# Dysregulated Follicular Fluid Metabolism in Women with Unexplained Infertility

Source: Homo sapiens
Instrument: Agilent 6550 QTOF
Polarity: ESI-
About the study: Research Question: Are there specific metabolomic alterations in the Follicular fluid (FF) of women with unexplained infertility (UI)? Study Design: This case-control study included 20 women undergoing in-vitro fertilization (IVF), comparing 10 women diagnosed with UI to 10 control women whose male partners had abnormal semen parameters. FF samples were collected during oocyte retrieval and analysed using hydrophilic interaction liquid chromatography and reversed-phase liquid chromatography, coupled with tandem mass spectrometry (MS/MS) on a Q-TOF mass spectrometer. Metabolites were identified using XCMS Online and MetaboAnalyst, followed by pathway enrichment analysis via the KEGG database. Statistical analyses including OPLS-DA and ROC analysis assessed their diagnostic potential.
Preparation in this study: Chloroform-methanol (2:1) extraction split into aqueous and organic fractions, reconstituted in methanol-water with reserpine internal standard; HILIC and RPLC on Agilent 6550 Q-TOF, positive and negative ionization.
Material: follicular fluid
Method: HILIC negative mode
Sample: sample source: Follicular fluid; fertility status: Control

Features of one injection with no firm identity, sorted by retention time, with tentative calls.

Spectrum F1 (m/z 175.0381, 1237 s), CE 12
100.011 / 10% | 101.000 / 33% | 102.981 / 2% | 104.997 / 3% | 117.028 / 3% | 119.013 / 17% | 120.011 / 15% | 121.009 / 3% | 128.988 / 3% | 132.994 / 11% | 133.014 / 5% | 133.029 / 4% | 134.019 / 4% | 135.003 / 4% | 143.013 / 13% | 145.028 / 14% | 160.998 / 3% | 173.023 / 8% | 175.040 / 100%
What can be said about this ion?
Ion formula C10H7O3-; adduct and structure open. This scan alone may not settle the call.

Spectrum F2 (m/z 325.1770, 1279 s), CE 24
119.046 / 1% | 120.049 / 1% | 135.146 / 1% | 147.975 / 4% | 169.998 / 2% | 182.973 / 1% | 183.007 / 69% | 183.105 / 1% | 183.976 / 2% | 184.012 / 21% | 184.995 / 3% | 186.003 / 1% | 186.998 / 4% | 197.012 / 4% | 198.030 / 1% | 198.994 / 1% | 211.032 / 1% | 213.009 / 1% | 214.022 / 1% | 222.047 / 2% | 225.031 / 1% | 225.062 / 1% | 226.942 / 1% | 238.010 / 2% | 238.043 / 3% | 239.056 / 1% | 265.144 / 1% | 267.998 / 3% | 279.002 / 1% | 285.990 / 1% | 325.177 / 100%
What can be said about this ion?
Likely iron adduct ion: FeC12H33N2O4-.

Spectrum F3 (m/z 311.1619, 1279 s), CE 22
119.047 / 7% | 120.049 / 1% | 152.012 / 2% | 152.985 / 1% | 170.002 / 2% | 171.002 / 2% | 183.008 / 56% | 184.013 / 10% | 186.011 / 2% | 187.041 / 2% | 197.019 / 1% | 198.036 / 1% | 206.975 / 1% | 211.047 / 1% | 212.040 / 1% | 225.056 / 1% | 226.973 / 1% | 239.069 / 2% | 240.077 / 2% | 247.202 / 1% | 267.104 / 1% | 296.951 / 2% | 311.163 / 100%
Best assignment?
Ranked ion formulas (unconfirmed): C20H23O3- 0.36.

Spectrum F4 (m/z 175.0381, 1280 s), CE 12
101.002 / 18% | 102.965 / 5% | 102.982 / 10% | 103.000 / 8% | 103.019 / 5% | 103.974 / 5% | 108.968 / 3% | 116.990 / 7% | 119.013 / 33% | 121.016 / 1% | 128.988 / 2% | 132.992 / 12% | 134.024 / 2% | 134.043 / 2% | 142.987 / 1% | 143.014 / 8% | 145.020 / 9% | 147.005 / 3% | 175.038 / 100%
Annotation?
Likely calcium adduct ion: CaC4H11N2O3-.

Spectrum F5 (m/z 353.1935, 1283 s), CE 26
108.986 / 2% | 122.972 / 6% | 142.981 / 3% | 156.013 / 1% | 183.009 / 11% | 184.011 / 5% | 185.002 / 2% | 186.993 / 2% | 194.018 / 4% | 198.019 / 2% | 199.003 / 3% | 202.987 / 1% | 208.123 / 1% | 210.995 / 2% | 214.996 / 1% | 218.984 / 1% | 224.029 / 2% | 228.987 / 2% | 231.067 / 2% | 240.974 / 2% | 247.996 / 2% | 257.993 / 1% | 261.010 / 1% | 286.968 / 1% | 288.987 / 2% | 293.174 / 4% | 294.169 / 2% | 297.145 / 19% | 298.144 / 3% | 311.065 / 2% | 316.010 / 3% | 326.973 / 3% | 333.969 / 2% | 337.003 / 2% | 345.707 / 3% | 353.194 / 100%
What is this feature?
Ion formula probably C19H29O6-. This ion alone may not settle the call.

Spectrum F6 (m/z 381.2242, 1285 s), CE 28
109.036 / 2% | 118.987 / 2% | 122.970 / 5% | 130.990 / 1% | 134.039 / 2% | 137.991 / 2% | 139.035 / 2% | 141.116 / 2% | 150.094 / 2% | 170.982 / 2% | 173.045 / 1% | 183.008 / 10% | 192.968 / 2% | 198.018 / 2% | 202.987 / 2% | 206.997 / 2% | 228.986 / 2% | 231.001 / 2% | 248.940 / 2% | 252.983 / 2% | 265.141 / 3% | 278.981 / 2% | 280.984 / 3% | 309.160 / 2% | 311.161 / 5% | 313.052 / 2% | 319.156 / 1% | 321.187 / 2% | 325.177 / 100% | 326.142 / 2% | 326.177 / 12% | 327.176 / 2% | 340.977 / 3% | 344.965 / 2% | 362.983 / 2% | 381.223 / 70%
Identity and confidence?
Ion formula probably C21H33O6-. This scan alone may not settle the call. Some main peaks are unassigned, so the spectrum may be mixed.

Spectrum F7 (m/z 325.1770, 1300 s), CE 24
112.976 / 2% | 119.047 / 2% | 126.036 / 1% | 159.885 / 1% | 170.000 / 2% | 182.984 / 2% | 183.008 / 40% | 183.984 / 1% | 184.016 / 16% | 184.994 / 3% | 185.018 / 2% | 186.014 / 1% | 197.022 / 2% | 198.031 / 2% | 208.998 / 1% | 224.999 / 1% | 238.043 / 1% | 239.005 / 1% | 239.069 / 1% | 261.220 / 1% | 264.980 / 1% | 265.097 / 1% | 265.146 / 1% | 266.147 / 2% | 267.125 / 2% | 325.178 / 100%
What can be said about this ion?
Likely iron adduct ion: FeC12H33N2O4-.

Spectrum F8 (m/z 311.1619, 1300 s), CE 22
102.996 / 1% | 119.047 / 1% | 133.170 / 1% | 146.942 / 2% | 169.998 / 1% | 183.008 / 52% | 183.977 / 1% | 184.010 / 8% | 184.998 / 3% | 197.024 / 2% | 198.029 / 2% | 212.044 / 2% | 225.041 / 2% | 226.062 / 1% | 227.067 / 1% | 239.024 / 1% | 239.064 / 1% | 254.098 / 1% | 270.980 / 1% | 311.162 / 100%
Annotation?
Ranked ion formulas (unconfirmed): C20H23O3- 0.33.

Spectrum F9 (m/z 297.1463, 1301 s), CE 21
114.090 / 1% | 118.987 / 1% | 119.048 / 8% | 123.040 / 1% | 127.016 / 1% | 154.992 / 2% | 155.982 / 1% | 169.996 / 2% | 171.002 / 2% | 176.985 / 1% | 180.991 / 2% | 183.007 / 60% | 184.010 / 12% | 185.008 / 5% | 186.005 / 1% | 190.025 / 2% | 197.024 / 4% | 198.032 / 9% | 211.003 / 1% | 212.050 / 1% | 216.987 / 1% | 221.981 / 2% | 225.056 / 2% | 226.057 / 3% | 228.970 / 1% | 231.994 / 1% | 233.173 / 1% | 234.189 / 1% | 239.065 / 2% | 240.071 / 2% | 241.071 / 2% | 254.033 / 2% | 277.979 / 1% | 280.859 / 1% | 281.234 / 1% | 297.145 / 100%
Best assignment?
Ranked ion formulas (unconfirmed): C19H21O3- 0.23.

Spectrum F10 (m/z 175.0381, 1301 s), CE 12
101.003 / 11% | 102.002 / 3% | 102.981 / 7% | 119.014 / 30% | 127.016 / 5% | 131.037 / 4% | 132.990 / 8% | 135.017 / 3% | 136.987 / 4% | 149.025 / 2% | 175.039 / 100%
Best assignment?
Likely calcium adduct ion: CaC4H11N2O3-.

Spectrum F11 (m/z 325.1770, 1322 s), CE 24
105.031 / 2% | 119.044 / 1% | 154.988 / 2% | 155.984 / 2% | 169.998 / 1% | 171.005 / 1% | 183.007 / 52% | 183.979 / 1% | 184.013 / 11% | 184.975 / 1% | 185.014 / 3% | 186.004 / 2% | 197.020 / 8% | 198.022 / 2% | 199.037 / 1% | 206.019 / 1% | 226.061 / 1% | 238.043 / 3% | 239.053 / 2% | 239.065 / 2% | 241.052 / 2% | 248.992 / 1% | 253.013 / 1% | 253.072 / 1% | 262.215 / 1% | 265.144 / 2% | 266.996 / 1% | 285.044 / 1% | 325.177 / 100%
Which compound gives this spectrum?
Likely iron adduct ion: FeC12H33N2O4-.

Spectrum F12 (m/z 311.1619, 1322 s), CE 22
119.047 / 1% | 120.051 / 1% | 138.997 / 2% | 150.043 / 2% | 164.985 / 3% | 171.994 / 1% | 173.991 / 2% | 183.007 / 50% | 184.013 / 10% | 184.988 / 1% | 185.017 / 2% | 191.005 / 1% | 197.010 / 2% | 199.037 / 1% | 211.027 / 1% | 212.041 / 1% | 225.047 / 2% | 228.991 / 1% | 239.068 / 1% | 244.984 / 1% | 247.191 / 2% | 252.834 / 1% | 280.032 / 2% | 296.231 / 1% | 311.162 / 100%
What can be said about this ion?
Ranked ion formulas (unconfirmed): C14H24N4O2P- 0.48.

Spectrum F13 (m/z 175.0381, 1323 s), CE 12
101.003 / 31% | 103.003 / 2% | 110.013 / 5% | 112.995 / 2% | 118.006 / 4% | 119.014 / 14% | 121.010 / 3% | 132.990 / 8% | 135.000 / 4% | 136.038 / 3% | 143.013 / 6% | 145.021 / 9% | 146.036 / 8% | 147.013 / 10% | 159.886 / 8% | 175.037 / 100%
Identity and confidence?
Likely calcium adduct ion: CaC4H11N2O3-. This scan alone may not settle the call.

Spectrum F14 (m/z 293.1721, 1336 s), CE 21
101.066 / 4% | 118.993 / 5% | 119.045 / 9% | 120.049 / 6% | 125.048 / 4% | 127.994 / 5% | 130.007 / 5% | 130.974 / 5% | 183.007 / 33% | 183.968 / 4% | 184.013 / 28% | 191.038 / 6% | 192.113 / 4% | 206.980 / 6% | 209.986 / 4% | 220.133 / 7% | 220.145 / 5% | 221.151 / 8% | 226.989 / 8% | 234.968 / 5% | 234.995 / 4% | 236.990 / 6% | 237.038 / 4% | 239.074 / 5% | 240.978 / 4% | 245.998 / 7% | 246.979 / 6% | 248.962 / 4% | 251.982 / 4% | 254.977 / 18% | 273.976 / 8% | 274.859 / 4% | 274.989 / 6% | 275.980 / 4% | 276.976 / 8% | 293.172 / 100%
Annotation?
Ion formula probably C17H25O4-. This scan alone may not settle the call.

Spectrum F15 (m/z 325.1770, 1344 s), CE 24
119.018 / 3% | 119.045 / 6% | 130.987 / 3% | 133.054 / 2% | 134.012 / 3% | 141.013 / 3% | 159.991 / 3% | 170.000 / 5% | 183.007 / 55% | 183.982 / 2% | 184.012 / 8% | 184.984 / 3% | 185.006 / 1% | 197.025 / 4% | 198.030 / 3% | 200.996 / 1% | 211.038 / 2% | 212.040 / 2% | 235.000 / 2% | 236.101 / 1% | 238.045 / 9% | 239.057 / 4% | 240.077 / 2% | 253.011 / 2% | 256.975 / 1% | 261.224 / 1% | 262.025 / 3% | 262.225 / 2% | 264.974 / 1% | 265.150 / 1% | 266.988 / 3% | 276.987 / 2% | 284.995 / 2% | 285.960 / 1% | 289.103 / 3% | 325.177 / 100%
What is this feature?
Ranked ion formulas (unconfirmed): C21H25O3- 0.28.

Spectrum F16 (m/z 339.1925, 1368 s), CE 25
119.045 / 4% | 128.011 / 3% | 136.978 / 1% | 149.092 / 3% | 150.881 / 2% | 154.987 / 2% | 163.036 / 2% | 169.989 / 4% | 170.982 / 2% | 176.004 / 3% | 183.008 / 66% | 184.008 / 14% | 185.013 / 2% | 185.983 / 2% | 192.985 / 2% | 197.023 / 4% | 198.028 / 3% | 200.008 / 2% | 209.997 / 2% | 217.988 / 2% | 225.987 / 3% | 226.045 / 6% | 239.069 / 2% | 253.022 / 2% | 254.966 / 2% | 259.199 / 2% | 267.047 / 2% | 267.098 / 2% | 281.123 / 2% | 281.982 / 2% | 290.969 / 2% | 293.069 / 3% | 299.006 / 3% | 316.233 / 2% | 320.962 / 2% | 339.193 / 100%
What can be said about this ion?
Ion formula probably C22H27O3-. This scan alone may not settle the call.

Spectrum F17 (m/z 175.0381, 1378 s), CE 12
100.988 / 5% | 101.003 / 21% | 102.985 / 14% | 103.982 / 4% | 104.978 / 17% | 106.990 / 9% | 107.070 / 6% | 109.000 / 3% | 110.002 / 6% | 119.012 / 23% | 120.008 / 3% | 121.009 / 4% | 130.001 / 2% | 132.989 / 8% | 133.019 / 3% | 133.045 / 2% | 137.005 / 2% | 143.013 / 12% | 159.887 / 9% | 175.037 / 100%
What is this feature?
Ion formula probably C10H7O3-. This scan alone may not settle the call.

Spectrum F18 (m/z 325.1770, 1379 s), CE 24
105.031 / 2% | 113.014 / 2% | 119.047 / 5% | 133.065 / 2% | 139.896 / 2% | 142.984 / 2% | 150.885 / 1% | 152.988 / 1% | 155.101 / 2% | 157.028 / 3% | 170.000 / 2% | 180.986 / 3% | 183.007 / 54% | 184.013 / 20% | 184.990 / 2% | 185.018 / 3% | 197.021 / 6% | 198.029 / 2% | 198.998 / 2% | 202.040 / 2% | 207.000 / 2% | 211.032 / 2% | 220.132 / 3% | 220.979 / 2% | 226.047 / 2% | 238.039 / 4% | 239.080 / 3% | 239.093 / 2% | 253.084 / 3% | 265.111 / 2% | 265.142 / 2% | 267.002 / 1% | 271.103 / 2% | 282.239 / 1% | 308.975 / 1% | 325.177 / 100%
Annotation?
Ion formula probably C21H25O3-. This scan alone may not settle the call.
Annotated peaks: m/z 325.177 C21H25O3- precursor; m/z 253.084 C16H13O3-
Candidates for C21H26O3 [M-H]-, with the chance of each: 0.17 Octabenzone, CCCCCCCCOc1ccc(C(=O)c2ccccc2)c(O)c1; 0.83 not listed
